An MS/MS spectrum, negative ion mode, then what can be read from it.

add_spectrum(spectrum="S1", prec_mz=389.2670, charge_state="1-", collision_energy=30, mz=np.array([307.2639,59.0138,389.2675,87.0086,61.0575,213.0099,237.1738,229.9086]), ab=np.array([1.00,0.57,0.09,0.06,0.04,0.04,0.03,0.03]), ann=["C20H35O2- (loss of C4H2O2)","C2H3O2-","C24H37O4- precursor","C3H3O3-","","","",""])
Assignment: Best ion formula, uncertain: C24H37O4-. The spectrum may be mixed. RT = 5.2 min

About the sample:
Species: Caenorhabditis elegans
Acquired on: Thermo Orbitrap ID-X Tribrid
Time: day 1 adult
Method: negative mode lipidomics, C18
Medium: NGM plates with OP50, 51 mM NaCl
Genotype: wild type
Material: whole worms (day 1 adults)
This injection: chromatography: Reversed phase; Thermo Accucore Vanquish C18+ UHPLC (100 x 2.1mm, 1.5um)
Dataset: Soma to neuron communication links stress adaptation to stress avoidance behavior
